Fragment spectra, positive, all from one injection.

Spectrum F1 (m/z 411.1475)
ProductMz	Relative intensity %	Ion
121.0319	86	C4H9O2S+
255.1376	11	C17H19O2+
256.1456	29	C17H20O2+•
261.1120	17	C15H17O4+
284.1407	38	C18H20O3+•
291.1225	32	C16H19O5+
312.1354	36	C19H20O4+•
329.1385	17	C19H21O5+
330.1458	23	C19H22O5+•
411.1469	100	precursor
Assignment: Ion C20H27O7S+, likely [M+H]+ of C20H26O7S; structure open. (p = 0.80). Retention 326 s.
Ranked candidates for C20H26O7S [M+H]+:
- C[S+]([O-])CC(C)(O)C1OC(=O)C=C2C3(C)CCCC4(C)C(=O)OC(C43)C3OC231 47%
- something else 53%

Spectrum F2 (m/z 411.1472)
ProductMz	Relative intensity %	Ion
121.0319	75	C4H9O2S+
255.1383	11	C17H19O2+
256.1459	26	C17H20O2+•
261.1116	16	C15H17O4+
284.1406	32	C18H20O3+•
291.1225	32	C16H19O5+
312.1354	32	C19H20O4+•
329.1387	19	C19H21O5+
330.1458	22	C19H22O5+•
411.1469	100	precursor
Assignment: Ion C20H27O7S+, likely [M+H]+ of C20H26O7S; structure open. (p = 0.80). Retention 327 s.
Ranked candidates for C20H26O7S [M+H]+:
- C[S+]([O-])CC(C)(O)C1OC(=O)C=C2C3(C)CCCC4(C)C(=O)OC(C43)C3OC231 47%
- something else 53%

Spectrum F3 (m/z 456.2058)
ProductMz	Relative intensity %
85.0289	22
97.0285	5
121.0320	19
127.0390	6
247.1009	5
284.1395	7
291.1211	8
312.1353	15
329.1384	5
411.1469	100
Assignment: Fragments with one fitting formula: 127.0390 C6H7O3+, 97.0285 C5H5O2+, 85.0289 C4H5O2+. Retention 327 s.

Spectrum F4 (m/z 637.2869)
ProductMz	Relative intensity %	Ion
329.1122	16
347.1230	37
398.1703	17
453.2017	19	C25H29N2O6+
468.1762	100	C24H26N3O7+
469.2212	12	C25H31N3O6+•
470.2287	65	C25H32N3O6+
591.2806	67	C32H39N4O7+
619.2747	13
637.2867	35	precursor
Assignment: Ion C33H41N4O9+, likely [M+H]+ of C33H40N4O9; structure open. (p = 0.86). Retention 329 s.

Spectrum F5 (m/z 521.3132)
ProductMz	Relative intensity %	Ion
86.0970	13	C5H12N+
134.0964	100	C9H12N+
202.1237	7	C13H16NO+
273.1601	14	C16H21N2O2+
337.8902	3
388.2214	12
493.3181	3
Assignment: Ion C30H41N4O4+, likely [M+H]+ of C30H40N4O4; structure open. (p = 0.85). Retention 329 s.
Ranked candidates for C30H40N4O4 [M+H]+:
- Sanjoinine B, CCC(C)C1NC(=O)C(NC(=O)C(Cc2ccccc2)NC)C(C(C)C)Oc2ccc(cc2)C=CNC1=O 17%
- CNC(Cc1ccccc1)C(=O)NC1C(=O)NC(CC(C)C)C(=O)NC=Cc2ccc(cc2)OC1C(C)C 11%
- something else 72%

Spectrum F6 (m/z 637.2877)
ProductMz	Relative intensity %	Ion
329.1126	19	C17H17N2O5+
347.1235	42	C17H19N2O6+
398.1715	17	C21H24N3O5+
453.2007	21	C22H31NO9+•
468.1761	100	C24H26N3O7+
469.2228	14
470.2292	72	C25H32N3O6+
591.2809	76	C32H39N4O7+
619.2761	16	C33H39N4O8+
637.2867	35	precursor
Assignment: Ion C33H41N4O9+, likely [M+H]+ of C33H40N4O9; structure open. (p = 0.86). Retention 330 s.

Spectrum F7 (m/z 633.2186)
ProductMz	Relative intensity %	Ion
283.0610	9	C16H11O5+
313.0703	56	C17H13O6+
337.0705	15	C19H13O6+
337.8818	8
367.0810	11	C20H15O7+
379.0779	7
397.0916	25	C21H17O8+
415.1023	49	C21H19O9+
433.1122	100
633.2214	17	precursor
Assignment: Ion C31H37O14+, likely [M+H]+ of C31H36O14; structure open. (p = 0.86). Retention 330 s.

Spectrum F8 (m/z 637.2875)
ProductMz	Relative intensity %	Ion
329.1126	21	C17H17N2O5+
347.1233	38	C17H19N2O6+
398.1719	28	C21H24N3O5+
453.2023	15	C25H29N2O6+
468.1755	100
469.2174	13	C22H33N2O9+
470.2297	65	C25H32N3O6+
591.2809	62	C32H39N4O7+
619.2769	13	C33H39N4O8+
637.2856	44	precursor
Assignment: Ion C33H41N4O9+, likely [M+H]+ of C33H40N4O9; structure open. Likely class: Tetrapyrroles and derivatives. (p = 0.86). Retention 331 s.

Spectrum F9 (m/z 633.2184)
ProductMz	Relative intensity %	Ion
271.0599	9	C15H11O5+
283.0599	9	C16H11O5+
295.0616	8
313.0705	56	C17H13O6+
337.0699	15
367.0816	15	C20H15O7+
397.0913	33	C21H17O8+
415.1022	54	C21H19O9+
433.1126	100	C21H21O10+
633.2164	17	precursor
Assignment: Ion C31H37O14+, likely [M+H]+ of C31H36O14; structure open. Likely class: Flavonoids. (p = 0.87). Retention 332 s.

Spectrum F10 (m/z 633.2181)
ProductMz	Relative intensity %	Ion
271.0591	8
295.0593	4
313.0700	50
337.0692	12
367.0808	10	C20H15O7+
379.0806	5	C21H15O7+
397.0921	28	C21H17O8+
415.1012	44
433.1125	100	C21H21O10+
633.2184	14	precursor
Assignment: Ion C31H37O14+, likely [M+H]+ of C31H36O14; structure open. (p = 0.87). Retention 333 s.

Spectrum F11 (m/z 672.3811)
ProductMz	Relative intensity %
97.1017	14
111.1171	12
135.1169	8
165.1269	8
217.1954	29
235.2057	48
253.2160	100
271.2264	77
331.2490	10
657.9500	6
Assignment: Ranked ion formulas (unconfirmed): C30H58NO15+ 0.52. Top candidate: [M+NH4]+ of C30H54O15. Assuming C30H58NO15+: fragment formulas: 331.2490 C18H35O5+, 271.2264 C16H31O3+, 253.2160 C16H29O2+, 235.2057 C16H27O+, 217.1954 C16H25+, 165.1269 C11H17O+, 135.1169 C10H15+, 111.1171 C8H15+, 97.1017 C7H13+. Retention 334 s.

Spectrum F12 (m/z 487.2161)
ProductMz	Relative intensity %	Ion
54.9333	3
77.8883	3
95.9547	3
186.8186	3
221.8175	4
228.8940	3
315.0688	5	C11H16NaO9+
317.0850	8	C11H18NaO9+
375.0904	18	C13H20NaO11+
487.2144	100	precursor
Assignment: Ion formula probably C21H36NaO11+. This ion alone may not settle the call. (p = 0.51). Retention 335 s.

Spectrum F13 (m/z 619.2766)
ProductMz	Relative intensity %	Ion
122.0602	12	C7H8NO+
317.1132	21	C16H17N2O5+
329.1131	100	C17H17N2O5+
330.1201	8
450.1603	13
450.2050	17
452.1815	34	C24H26N3O6+
571.2527	24
589.2667	32	C32H37N4O7+
619.2728	13	precursor
Assignment: Ion C33H39N4O8+, likely [M+H]+ of C33H38N4O8; structure open. A better scan would help confirm this. (p = 0.72). Retention 339 s.

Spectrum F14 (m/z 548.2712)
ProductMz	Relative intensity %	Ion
69.0343	6	C4H5O+
73.0290	9	C3H5O2+
97.0288	14	C5H5O2+
115.0393	8	C5H7O3+
131.0492	75	C9H7O+
163.0753	100	C10H11O2+
166.9790	4
272.0293	5
337.9185	11
469.0358	5
Assignment: Ion formula probably C25H42NO12+. A better scan would help confirm this. (p = 0.59). Retention 345 s.

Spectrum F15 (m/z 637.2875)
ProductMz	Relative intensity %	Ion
347.1239	36	C17H19N2O6+
398.1681	18
453.2028	15	C25H29N2O6+
468.1756	100
470.2288	64	C25H32N3O6+
482.1936	12	C25H28N3O7+
499.2087	14	C26H31N2O8+
591.2808	68	C32H39N4O7+
619.2744	20
637.2879	41	precursor
Assignment: Ion C33H41N4O9+, likely [M+H]+ of C33H40N4O9; structure open. Likely class: Tetrapyrroles and derivatives. (p = 0.86). Retention 346 s.

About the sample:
Source: Podocarpus macrophyllus
Acquired on: Orbitrap Fusion
Study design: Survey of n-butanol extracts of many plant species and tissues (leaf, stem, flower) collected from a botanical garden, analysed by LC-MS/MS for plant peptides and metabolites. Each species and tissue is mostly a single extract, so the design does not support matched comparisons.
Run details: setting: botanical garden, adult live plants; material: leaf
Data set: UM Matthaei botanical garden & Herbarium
